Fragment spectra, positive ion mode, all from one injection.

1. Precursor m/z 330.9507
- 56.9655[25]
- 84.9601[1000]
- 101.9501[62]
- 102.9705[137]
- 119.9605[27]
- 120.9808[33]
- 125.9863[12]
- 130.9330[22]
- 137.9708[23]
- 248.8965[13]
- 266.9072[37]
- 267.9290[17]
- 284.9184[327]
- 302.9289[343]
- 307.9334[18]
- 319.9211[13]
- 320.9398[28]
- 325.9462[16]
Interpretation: Reads as inorganic or metal-containing ion. Confidence 0.65. RT = 0.3 min

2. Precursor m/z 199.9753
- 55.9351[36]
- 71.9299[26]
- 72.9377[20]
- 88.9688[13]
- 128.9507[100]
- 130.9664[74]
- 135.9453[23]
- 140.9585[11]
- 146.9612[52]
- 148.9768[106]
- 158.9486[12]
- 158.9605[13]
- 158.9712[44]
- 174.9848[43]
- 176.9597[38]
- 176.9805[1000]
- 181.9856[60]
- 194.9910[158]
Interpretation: Reads as inorganic or metal-containing ion. Confidence 0.65. RT = 0.4 min

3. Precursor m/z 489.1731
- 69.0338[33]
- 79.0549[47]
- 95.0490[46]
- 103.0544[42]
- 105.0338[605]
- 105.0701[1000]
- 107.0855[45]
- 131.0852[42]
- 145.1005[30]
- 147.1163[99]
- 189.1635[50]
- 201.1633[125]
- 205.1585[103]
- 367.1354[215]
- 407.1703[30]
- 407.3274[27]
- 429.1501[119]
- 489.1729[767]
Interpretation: Low-mass fragments fit 147.1163 C11H15+, 105.0701 C8H9+. Candidate ion formulas, none certain: C20H29N2O12+ (89% of fragment height). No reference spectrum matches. RT = 5.7 min

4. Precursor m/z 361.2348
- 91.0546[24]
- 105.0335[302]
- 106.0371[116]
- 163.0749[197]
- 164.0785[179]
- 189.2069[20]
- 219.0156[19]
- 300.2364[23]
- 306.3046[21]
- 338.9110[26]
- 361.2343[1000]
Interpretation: Best ion formula, uncertain: C20H34NaO4+. Confidence 0.73. RT = 6.6 min.
Peak formulas, by exact mass: 91.0546 C7H7+ | 105.0335 C7H5O+ | 163.0749 C10H11O2+ (C10H23NaO2 lost) | 361.2343 C20H34NaO4+ precursor

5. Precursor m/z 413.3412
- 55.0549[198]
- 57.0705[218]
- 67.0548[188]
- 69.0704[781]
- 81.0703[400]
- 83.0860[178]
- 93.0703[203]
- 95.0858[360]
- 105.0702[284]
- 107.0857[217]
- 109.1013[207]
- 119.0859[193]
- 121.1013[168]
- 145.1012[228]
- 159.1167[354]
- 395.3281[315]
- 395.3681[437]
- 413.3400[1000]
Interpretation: Best ion formula, uncertain: C28H45O2+. Confidence 0.76. RT = 8.6 min.
Peak formulas, by exact mass: 55.0549 C4H7+ | 57.0705 C4H9+ | 67.0548 C5H7+ | 69.0704 C5H9+ | 81.0703 C6H9+ | 83.0860 C6H11+ | 93.0703 C7H9+ | 95.0858 C7H11+ | 105.0702 C8H9+ | 107.0857 C8H11+ | 109.1013 C8H13+ | 119.0859 C9H11+ | 121.1013 C9H13+ | 145.1012 C11H13+ | 159.1167 C12H15+ | 413.3400 C28H45O2+ precursor

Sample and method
MS platform: Q Exactive Plus
This injection: state: CA; setting: city: Citrus Heights; extract: methanol/dichloromethane/ethyl acetate/acetonitrile 1:1:1:1; material: backyard soil; method: C18 reverse phase, positive mode, Q Exactive Plus
Project: Universtiy of Oklahoma USA soils 2019
